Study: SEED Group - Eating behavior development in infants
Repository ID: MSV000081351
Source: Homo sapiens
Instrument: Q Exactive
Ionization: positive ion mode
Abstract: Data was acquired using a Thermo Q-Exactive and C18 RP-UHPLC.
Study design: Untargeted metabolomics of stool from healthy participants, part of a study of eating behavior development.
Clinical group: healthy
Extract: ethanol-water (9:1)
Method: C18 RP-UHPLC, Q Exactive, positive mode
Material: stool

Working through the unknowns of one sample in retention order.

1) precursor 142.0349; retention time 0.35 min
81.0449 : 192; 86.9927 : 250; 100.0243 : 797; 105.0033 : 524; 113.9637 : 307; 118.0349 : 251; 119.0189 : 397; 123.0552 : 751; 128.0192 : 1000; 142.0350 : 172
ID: Probably not a sample metabolite as such: magnesium adduct ion, MgC4H8NO3+.

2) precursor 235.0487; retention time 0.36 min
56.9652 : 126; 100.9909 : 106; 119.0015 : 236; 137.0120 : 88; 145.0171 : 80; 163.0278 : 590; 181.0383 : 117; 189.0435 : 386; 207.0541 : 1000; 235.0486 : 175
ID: Likely metal adduct ion.

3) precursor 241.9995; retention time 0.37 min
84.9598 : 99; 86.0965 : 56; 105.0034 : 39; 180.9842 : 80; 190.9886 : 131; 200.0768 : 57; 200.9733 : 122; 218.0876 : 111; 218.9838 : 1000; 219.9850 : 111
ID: Likely inorganic or metal-containing ion. This scan alone may not settle the call.

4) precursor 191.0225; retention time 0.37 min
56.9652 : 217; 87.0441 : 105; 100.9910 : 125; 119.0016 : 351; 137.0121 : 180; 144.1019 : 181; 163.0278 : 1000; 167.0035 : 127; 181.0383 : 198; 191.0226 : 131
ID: Probably not a sample metabolite as such: calcium adduct ion, CaC5H11O5+.

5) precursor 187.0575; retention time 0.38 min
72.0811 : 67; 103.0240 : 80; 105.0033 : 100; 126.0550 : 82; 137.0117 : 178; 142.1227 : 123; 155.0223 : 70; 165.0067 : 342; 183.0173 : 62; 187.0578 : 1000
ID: Ion formula probably C6H12NaO5+. This scan alone may not settle the call.

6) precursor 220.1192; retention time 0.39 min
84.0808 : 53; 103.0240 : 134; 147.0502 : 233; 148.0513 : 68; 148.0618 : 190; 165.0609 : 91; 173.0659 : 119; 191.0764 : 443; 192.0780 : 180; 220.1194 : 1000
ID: Ion formula C10H14N5O+; adduct and structure open.

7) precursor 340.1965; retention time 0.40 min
86.0965 : 824 "C5H12N+"; 87.0441 : 76 "C4H7O2+"; 89.0597 : 38; 103.0390 : 86 "C4H7O3+"; 132.1019 : 1000 "C6H14NO2+"; 133.1054 : 30; 163.0965 : 177 "C7H15O4+"; 191.0914 : 64 "C8H15O5+"; 207.0541 : 33; 209.1020 : 170 "C8H17O6+"
ID: Ion formula probably C14H30NO8+.

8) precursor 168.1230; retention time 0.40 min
84.9597 : 243; 89.0597 : 1000 "C4H9O2+ (loss of C2H9NO2)"; 102.9702 : 51; 107.0491 : 141; 107.0702 : 54 "C4H11O3+ (loss of C2H7NO)"; 118.0348 : 56; 128.0192 : 228; 133.0859 : 94; 146.0298 : 139; 151.0965 : 370 "C6H15O4+ (loss of NH3)"
ID: [M+NH4]+ of C6H14O4; best candidate, uncertain: Triethylene glycol, OCCOCCOCCO.
Candidates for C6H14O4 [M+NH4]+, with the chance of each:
  Triethylene glycol, OCCOCCOCCO 69%
  1-[1-(1-hydroxyethoxy)ethoxy]ethanol, CC(O)OC(C)OC(C)O 4%
  other 27%

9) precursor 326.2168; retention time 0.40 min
86.0965 : 687 "C5H12N+"; 89.0597 : 686 "C4H9O2+"; 107.0702 : 63 "C4H11O3+"; 132.1019 : 736 "C6H14NO2+"; 133.0859 : 369; 151.0965 : 61 "C6H15O4+"; 177.1121 : 82 "C8H17O4+"; 195.1227 : 1000 "C8H19O5+"; 196.1261 : 40; 304.0717 : 32
ID: Ion formula probably C14H32NO7+. Another ion of the same compound would help confirm this.

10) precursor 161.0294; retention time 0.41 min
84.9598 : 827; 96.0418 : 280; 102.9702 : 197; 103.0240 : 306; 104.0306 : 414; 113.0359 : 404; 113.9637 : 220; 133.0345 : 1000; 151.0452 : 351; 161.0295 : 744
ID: Likely inorganic or metal-containing ion. This scan alone may not settle the call.

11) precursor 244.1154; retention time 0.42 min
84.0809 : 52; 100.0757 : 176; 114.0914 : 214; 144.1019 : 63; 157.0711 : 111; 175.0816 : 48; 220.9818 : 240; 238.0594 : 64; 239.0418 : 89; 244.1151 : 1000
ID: Ion formula C9H19NNaO5+; adduct and structure open. Another ion of the same compound would help confirm this.

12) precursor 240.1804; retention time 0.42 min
84.9598 : 127; 89.0597 : 618 "C4H9O2+"; 107.0702 : 61 "C4H11O3+ (piece *OCCOCCO)"; 133.0859 : 344; 151.0966 : 54 "C6H15O4+ (piece *OCCOCCOCCO)"; 177.1122 : 73 "C8H17O4+ (loss of C2H9NO)"; 195.1227 : 1000 "C8H19O5+ (loss of C2H7N)"; 196.1259 : 39; 216.9507 : 77; 234.9613 : 85
ID: Likely 3,6,9,12-Tetraoxatetradecan-1-ol, CCOCCOCCOCCOCCO (C10H22O5, [M+NH4]+). Likely class: Organooxygen compounds.
Candidates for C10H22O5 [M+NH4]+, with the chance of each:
  3,6,9,12-Tetraoxatetradecan-1-ol, CCOCCOCCOCCOCCO 72%
  other 28%

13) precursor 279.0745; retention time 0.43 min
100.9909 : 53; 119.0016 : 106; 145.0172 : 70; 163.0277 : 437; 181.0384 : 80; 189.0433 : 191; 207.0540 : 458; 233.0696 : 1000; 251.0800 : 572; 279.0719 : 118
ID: Likely metal adduct ion.

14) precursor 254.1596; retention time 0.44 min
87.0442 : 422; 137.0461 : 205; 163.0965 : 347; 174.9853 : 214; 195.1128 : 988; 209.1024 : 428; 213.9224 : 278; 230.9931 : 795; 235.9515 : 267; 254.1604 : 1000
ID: Ion formula C10H24NO6+; adduct and structure open. This scan alone may not settle the call.

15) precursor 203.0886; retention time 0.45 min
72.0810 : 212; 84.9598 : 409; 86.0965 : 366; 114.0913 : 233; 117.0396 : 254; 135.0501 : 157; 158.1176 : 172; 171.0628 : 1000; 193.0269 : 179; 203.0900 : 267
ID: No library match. No formula scored well. Precursor loses CH4O to 171.0628.

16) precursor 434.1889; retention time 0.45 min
70.0654 : 69 "C4H8N+"; 72.0810 : 139 "C4H10N+"; 127.0865 : 112 "C6H11N2O+"; 169.0971 : 327 "C8H13N2O2+"; 201.0692 : 197; 217.1050 : 67 "C14H17S+"; 272.1423 : 54 "C12H22N3O2S+"; 323.1577 : 111 "C12H27N4O2S2+"; 416.1788 : 63 "C17H30N5O3S2+ (loss of H2O)"; 434.1888 : 1000 "C17H32N5O4S2+ precursor"
ID: Likely formula C17H31N5O4S2 ([M+H]+, ion C17H32N5O4S2+).

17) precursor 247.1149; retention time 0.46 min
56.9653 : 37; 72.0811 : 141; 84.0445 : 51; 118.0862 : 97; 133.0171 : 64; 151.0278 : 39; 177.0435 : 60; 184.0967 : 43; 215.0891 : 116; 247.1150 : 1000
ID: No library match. No formula scored well. Precursor loses CH4O to 215.0891. By mass alone: 118.0862 C5H12NO2+, 84.0445 C4H6NO+, 72.0811 C4H10N+.

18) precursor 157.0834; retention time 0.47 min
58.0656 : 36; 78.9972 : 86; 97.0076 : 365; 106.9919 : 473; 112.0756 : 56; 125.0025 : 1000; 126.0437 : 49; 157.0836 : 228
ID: Ion formula probably C6H14NaO3+. This scan alone may not settle the call. Some main peaks are unassigned, so the spectrum may be mixed.

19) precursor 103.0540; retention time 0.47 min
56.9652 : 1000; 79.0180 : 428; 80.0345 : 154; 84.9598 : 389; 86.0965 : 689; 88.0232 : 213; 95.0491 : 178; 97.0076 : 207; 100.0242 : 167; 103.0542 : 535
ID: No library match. No formula scored well.

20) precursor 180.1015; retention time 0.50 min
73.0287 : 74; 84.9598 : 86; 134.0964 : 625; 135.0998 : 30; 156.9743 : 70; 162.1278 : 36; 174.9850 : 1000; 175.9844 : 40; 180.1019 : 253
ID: Ion formula C10H14NO2+; adduct and structure open. This scan alone may not settle the call. Some main peaks are unassigned, so the spectrum may be mixed.

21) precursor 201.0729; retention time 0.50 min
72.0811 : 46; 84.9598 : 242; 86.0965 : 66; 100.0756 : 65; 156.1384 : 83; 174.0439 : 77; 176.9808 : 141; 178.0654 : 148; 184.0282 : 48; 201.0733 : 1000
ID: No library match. No formula scored well.

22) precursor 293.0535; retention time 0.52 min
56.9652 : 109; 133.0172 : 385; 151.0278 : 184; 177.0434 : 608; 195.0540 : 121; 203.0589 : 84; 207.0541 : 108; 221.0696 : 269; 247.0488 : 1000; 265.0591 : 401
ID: Probably not a sample metabolite as such: calcium adduct ion, CaC9H17O8+.

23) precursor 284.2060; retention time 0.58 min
87.0442 : 58 "C4H7O2+"; 89.0598 : 967 "C4H9O2+"; 103.0390 : 205 "C4H7O3+"; 103.0754 : 58 "C5H11O2+"; 133.0859 : 730; 151.0966 : 67 "C6H15O4+"; 177.1123 : 117; 221.1022 : 73; 239.1490 : 1000 "C10H23O6+ (loss of C2H7N)"; 240.1524 : 55
ID: [M+NH4]+ of C12H26O6; best candidate, uncertain: 3,6,9,12,15-Pentaoxaheptadecan-1-ol, CCOCCOCCOCCOCCOCCO.
Candidates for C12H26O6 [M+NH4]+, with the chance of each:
  3,6,9,12,15-Pentaoxaheptadecan-1-ol, CCOCCOCCOCCOCCOCCO 54%
  other 46%

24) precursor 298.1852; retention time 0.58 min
89.0597 : 436 "C4H9O2+"; 103.0389 : 844 "C4H7O3+"; 121.0859 : 306 "C5H13O3+"; 131.0703 : 295 "C6H11O3+"; 133.0859 : 546; 207.1227 : 514 "C9H19O5+ (loss of C3H9NO2)"; 219.0542 : 306; 234.1126 : 259; 235.1176 : 540 "C10H19O6+ (loss of C2H9NO)"; 253.1280 : 1000 "C10H21O7+ (loss of C2H7N)"
ID: Likely formula C12H24O7 ([M+NH4]+, ion C12H28NO7+). This scan alone may not settle the call.
Candidates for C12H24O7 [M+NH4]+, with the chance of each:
  CCOC(=O)COCCOCCOCCOCCO 21%
  other 79%

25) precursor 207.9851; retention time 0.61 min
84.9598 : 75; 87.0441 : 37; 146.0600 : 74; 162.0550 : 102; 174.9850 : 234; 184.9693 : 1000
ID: Likely inorganic or metal-containing ion.

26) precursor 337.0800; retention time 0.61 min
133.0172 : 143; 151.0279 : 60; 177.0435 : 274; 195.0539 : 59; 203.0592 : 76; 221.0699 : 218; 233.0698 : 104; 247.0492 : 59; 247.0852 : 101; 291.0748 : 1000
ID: Likely metal adduct ion.

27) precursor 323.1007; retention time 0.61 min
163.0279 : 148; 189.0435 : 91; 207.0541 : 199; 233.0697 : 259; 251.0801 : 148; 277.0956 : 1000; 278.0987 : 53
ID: Likely metal adduct ion.

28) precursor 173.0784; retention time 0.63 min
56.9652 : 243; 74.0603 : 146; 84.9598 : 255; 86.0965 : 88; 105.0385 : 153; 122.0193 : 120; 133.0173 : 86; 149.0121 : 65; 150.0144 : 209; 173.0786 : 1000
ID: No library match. No formula scored well.

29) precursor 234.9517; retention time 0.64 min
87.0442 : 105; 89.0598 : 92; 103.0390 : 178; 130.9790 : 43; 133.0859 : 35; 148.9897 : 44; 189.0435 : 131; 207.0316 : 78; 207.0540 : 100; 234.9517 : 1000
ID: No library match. No formula scored well.

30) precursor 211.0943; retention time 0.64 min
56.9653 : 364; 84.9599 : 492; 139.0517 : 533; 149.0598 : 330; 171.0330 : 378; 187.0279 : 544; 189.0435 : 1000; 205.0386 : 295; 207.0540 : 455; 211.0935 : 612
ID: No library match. No formula scored well.

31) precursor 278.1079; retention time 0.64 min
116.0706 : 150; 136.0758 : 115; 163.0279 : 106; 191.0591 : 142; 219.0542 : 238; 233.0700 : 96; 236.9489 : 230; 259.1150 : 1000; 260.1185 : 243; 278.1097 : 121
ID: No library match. No formula scored well.

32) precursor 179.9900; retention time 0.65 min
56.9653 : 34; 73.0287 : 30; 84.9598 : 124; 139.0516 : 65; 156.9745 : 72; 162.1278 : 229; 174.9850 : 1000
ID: Likely inorganic or metal-containing ion. This scan alone may not settle the call.

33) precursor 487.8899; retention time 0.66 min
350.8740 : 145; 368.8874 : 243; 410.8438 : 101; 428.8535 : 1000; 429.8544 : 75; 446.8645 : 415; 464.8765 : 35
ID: Likely inorganic or metal-containing ion.

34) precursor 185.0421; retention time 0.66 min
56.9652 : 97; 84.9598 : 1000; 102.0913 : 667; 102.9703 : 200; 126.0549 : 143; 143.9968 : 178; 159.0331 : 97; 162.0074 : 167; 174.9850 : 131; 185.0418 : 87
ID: Ion formula C6H10NaO5+; adduct and structure open. Another ion of the same compound would help confirm this. Some main peaks are unassigned, so the spectrum may be mixed.
